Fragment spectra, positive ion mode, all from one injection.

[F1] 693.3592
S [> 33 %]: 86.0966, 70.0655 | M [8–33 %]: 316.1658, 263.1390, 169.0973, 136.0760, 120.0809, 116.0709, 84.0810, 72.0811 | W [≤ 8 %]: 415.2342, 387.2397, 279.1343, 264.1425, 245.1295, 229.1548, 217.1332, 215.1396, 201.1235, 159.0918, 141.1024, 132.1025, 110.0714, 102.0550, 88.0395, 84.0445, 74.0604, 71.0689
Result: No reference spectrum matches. Formula: undetermined. By mass alone: 159.0918 C10H11N2+, 116.0709 C5H10NO2+, 102.0550 C4H8NO2+, 86.0966 C5H12N+, 84.0810 C5H10N+, 84.0445 C4H6NO+, 72.0811 C4H10N+, 70.0655 C4H8N+. Possible markers: 86.0966 (leucine or isoleucine immonium), 70.0655 (proline immonium). It comes off at 2.8 min.

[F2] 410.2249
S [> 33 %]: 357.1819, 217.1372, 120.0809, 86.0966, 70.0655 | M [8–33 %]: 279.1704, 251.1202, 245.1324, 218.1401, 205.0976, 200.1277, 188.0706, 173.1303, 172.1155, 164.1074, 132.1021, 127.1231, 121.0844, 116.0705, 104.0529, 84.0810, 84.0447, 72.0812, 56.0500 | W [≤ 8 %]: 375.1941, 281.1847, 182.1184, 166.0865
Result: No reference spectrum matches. Formula: undetermined. By mass alone: 127.1231 C7H15N2+, 116.0705 C5H10NO2+, 86.0966 C5H12N+, 84.0810 C5H10N+, 84.0447 C4H6NO+, 72.0812 C4H10N+, 70.0655 C4H8N+, 56.0500 C3H6N+. Possible markers: 86.0966 (leucine or isoleucine immonium), 84.0810 (lysine or pipecolate immonium), 70.0655 (proline immonium). It comes off at 2.7 min.

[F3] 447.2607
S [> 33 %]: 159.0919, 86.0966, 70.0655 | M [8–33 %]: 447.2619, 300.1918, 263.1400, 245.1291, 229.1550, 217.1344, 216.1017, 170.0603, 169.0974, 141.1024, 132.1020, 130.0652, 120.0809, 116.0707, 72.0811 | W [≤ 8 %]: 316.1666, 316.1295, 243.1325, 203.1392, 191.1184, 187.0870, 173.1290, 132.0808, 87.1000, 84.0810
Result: Best ion formula, uncertain: C23H35N4O5+. This ion alone may not settle the call. It comes off at 2.7 min.
Assigned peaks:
- m/z 447.2619 precursor
- m/z 316.1666 C17H22N3O3+
- m/z 316.1295 C16H18N3O4+
- m/z 300.1918 C14H26N3O4+
- m/z 263.1400 C14H19N2O3+
- m/z 245.1291 C14H17N2O2+
- m/z 229.1550 C11H21N2O3+
- m/z 217.1344 C13H17N2O+
- m/z 216.1017 C13H14NO2+
- m/z 203.1392 C9H19N2O3+
- m/z 191.1184 C11H15N2O+
- m/z 187.0870 C11H11N2O+
- m/z 173.1290 C8H17N2O2+
- m/z 170.0603 C11H8NO+
- m/z 169.0974 C8H13N2O2+
- m/z 159.0919 C10H11N2+
- m/z 141.1024 C7H13N2O+
- m/z 132.1020 C6H14NO2+
- m/z 132.0808 C9H10N+
- m/z 130.0652 C9H8N+
- m/z 116.0707 C5H10NO2+
- m/z 86.0966 C5H12N+
- m/z 84.0810 C5H10N+
- m/z 72.0811 C4H10N+
- m/z 70.0655 C4H8N+

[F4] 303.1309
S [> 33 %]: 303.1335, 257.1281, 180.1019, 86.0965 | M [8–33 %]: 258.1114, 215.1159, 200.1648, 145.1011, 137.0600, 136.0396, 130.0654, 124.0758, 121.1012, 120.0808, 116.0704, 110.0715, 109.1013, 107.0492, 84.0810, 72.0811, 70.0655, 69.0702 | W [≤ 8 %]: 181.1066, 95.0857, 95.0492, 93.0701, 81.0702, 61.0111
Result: Best ion formula, uncertain: C14H20N2NaO4+. This ion alone may not settle the call. It comes off at 2.9 min.
Assigned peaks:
- m/z 303.1335 precursor
- m/z 258.1114 C13H17NNaO3+ (CH3NO lost)
- m/z 215.1159 C11H16N2NaO+ (C3H4O3 lost)
- m/z 180.1019 C10H14NO2+
- m/z 145.1011 C11H13+
- m/z 137.0600 C8H9O2+
- m/z 136.0396 C7H6NO2+
- m/z 130.0654 C9H8N+
- m/z 124.0758 C7H10NO+
- m/z 121.1012 C9H13+
- m/z 116.0704 C5H10NO2+
- m/z 109.1013 C8H13+
- m/z 107.0492 C7H7O+
- m/z 95.0857 C7H11+
- m/z 95.0492 C6H7O+
- m/z 93.0701 C7H9+
- m/z 86.0965 C5H12N+
- m/z 84.0810 C5H10N+
- m/z 81.0702 C6H9+
- m/z 72.0811 C4H10N+
- m/z 70.0655 C4H8N+
- m/z 69.0702 C5H9+

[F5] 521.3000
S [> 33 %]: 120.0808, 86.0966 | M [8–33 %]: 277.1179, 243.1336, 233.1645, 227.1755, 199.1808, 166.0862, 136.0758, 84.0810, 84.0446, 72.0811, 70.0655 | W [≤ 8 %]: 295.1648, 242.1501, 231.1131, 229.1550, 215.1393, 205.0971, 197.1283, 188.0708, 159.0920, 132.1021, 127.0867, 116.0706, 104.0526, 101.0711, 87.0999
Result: Likely formula C26H40N4O7 ([M+H]+, ion C26H41N4O7+). A better scan would help confirm this. It comes off at 2.8 min.
Assigned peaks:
- m/z 295.1648 C15H23N2O4+
- m/z 277.1179 C14H17N2O4+
- m/z 243.1336 C11H19N2O4+
- m/z 242.1501 C11H20N3O3+
- m/z 233.1645 C14H21N2O+
- m/z 231.1131 C13H15N2O2+
- m/z 227.1755 C12H23N2O2+
- m/z 215.1393 C10H19N2O3+
- m/z 199.1808 C11H23N2O+
- m/z 197.1283 C10H17N2O2+
- m/z 188.0708 C11H10NO2+
- m/z 166.0862 C9H12NO2+
- m/z 159.0920 C10H11N2+
- m/z 136.0758 C8H10NO+
- m/z 132.1021 C6H14NO2+
- m/z 116.0706 C5H10NO2+
- m/z 86.0966 C5H12N+
- m/z 84.0810 C5H10N+
- m/z 84.0446 C4H6NO+
- m/z 72.0811 C4H10N+
- m/z 70.0655 C4H8N+

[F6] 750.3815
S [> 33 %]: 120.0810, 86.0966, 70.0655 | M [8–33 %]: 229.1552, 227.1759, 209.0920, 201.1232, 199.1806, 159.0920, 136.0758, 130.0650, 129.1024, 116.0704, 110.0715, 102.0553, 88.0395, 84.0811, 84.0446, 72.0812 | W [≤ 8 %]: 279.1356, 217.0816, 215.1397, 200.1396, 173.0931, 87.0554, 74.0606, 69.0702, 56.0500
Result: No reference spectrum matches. Formula: undetermined. By mass alone: 159.0920 C10H11N2+, 130.0650 C9H8N+, 116.0704 C5H10NO2+, 102.0553 C4H8NO2+, 88.0395 C3H6NO2+, 86.0966 C5H12N+, 84.0811 C5H10N+, 84.0446 C4H6NO+, 72.0812 C4H10N+, 70.0655 C4H8N+. Possible markers: 86.0966 (leucine or isoleucine immonium), 84.0811 (lysine or pipecolate immonium), 70.0655 (proline immonium). It comes off at 2.7 min.

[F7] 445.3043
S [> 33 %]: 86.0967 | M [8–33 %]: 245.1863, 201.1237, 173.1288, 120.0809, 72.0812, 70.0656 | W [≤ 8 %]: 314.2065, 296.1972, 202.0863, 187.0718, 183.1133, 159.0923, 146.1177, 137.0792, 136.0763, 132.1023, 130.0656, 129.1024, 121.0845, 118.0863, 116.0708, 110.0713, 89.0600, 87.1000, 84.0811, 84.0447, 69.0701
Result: Likely formula C21H40N4O6 ([M+H]+, ion C21H41N4O6+). A better scan would help confirm this. It comes off at 2.8 min.
Assigned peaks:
- m/z 245.1863 C12H25N2O3+
- m/z 201.1237 C9H17N2O3+
- m/z 173.1288 C8H17N2O2+
- m/z 136.0763 C8H10NO+
- m/z 132.1023 C6H14NO2+
- m/z 118.0863 C5H12NO2+
- m/z 116.0708 C5H10NO2+
- m/z 86.0967 C5H12N+
- m/z 84.0811 C5H10N+
- m/z 72.0812 C4H10N+
- m/z 70.0656 C4H8N+

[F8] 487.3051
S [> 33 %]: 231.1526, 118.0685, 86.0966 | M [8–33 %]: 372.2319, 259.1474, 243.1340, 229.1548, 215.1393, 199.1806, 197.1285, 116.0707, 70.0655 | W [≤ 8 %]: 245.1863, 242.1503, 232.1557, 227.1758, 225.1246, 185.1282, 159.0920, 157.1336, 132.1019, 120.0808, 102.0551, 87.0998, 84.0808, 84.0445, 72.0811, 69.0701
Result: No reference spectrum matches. Formula: undetermined. By mass alone: 159.0920 C10H11N2+, 116.0707 C5H10NO2+, 86.0966 C5H12N+, 72.0811 C4H10N+, 70.0655 C4H8N+. Possible markers: 86.0966 (leucine or isoleucine immonium), 70.0655 (proline immonium). It comes off at 2.8 min.

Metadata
Species: Mus musculus
Acquired on: Q Exactive
Study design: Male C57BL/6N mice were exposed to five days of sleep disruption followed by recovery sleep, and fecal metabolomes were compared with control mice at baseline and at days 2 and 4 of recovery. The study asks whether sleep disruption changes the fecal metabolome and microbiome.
Material: feces
Strain: C57BL/6N
Method: C18 UHPLC, Q Exactive, positive mode
Study: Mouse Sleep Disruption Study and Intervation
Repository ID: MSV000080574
